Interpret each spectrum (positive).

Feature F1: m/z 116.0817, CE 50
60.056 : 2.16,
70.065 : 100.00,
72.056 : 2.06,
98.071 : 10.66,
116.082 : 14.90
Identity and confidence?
C4H10N3O+; most likely C4H9N3O as [M+H]+. No structure assigned. The spectrum may be mixed. It comes off at 5.5 min.

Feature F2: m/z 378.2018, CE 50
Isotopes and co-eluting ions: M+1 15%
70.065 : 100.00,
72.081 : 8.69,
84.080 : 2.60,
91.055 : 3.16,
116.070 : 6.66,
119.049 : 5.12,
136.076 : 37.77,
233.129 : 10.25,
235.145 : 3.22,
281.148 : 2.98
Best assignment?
[M+H]+ of C19H27N3O5; a weak lead is Pro-Tyr-Val, CC(C)C(NC(=O)C(Cc1ccc(O)cc1)NC(=O)C1CCCN1)C(=O)O or something close to it. Confidence 0.52. It comes off at 5.5 min.
Chance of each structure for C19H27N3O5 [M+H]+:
  Pro-Tyr-Val, CC(C)C(NC(=O)C(Cc1ccc(O)cc1)NC(=O)C1CCCN1)C(=O)O, p=0.20
  Val-Tyr-Pro, CC(C)C(N)C(=O)NC(Cc1ccc(O)cc1)C(=O)N1CCCC1C(=O)O, p=0.07
  Tyr-Val-Pro, CC(C)C(NC(=O)C(N)Cc1ccc(O)cc1)C(=O)N1CCCC1C(=O)O, p=0.06
  not listed, p=0.67
Fragment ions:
  233.129 = C13H17N2O2+
  136.076 = C8H10NO+
  119.049 = C8H7O+
  116.070 = C5H10NO2+
  72.081 = C4H10N+
  70.065 = C4H8N+

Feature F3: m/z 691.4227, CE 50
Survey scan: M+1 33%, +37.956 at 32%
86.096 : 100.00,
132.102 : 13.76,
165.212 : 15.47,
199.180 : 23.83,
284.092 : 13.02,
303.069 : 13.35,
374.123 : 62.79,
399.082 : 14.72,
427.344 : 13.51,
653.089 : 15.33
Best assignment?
Small ions: 132.102 C6H14NO2+, 86.096 C5H12N+. Possible markers: 86.096 (leucine or isoleucine immonium). It comes off at 5.5 min.

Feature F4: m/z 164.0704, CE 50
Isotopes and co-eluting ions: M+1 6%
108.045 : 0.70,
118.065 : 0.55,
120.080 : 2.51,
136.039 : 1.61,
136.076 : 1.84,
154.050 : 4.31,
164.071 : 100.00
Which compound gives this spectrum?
Ion formula C9H10NO2+; adduct and structure open. Likely class: Pyridines and derivatives. Confidence 1.00. It comes off at 5.5 min.
Chance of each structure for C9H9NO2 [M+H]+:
  2-cyclopropylpyridine-4-carboxylic acid, O=C(O)c1ccnc(C2CC2)c1, p=0.19
  not listed, p=0.81
Fragment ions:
  164.071 = precursor
  136.076 = C8H10NO+
  136.039 = C7H6NO2+
  120.080 = C8H10N+
  118.065 = C8H8N+
  108.045 = C6H6NO+

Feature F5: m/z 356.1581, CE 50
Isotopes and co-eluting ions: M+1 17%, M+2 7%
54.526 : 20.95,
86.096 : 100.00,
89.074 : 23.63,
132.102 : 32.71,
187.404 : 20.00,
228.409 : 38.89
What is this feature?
C14H27KN3O5+; most likely C14H27N3O5 as [M+K]+. No structure assigned. Another ion of the same compound would help confirm this. Confidence 0.90. It comes off at 5.5 min.
Fragment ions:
  132.102 = C6H14NO2+
  86.096 = C5H12N+

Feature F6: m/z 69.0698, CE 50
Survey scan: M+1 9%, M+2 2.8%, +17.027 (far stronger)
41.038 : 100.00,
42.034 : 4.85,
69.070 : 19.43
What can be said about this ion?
Ion formula probably C5H9+. Confidence 0.88. It comes off at 5.5 min.
Chance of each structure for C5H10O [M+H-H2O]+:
  2-methyl-3-buten-2-ol, C=CC(C)(C)O, p=0.11
  PRENOL, CC(C)=CCO, p=0.04
  not listed, p=0.85
Fragment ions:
  69.070 = precursor
  41.038 = C3H5+

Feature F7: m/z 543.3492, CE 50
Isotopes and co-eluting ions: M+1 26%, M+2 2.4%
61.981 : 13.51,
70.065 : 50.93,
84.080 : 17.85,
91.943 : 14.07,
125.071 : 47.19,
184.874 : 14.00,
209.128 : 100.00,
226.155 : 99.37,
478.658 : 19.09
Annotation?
Ranked ion formulas (unconfirmed): C25H47N6O7+ (71% of fragment height). Small ions: 125.071 C6H9N2O+, 84.080 C5H10N+, 70.065 C4H8N+. Possible markers: 84.080 (lysine or pipecolate immonium), 70.065 (proline immonium). It comes off at 5.5 min.

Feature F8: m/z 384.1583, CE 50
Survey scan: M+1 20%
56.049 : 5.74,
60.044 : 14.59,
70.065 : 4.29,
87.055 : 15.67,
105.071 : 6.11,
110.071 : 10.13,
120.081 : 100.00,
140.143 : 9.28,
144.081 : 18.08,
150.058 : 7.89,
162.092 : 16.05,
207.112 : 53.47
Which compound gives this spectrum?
Likely Ser-Phe-Met, CSCCC(NC(=O)C(Cc1ccccc1)NC(=O)C(N)CO)C(=O)O or a close isomer (C17H25N3O5S, [M+H]+). Confidence 0.72. It comes off at 5.5 min.
Chance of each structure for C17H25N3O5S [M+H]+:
  Ser-Phe-Met, CSCCC(NC(=O)C(Cc1ccccc1)NC(=O)C(N)CO)C(=O)O, p=0.72
  Phe-Ser-Met, CSCCC(NC(=O)C(CO)NC(=O)C(N)Cc1ccccc1)C(=O)O, p=0.07
  not listed, p=0.21
Fragment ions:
  207.112 = C11H15N2O2+
  162.092 = C10H12NO+
  150.058 = C5H12NO2S+
  144.081 = C10H10N+
  140.143 = C9H18N+
  120.081 = C8H10N+
  110.071 = C5H8N3+
  105.071 = C8H9+
  87.055 = C3H7N2O+
  70.065 = C4H8N+
  60.044 = C2H6NO+
  56.049 = C3H6N+

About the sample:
Sample origin: Escherichia coli
Acquired on: Thermo Orbitrap Exploris 240
Dose: 4x MIC
Time: 0 h
Strain: clinical isolate
Material: culture supernatant
Dataset: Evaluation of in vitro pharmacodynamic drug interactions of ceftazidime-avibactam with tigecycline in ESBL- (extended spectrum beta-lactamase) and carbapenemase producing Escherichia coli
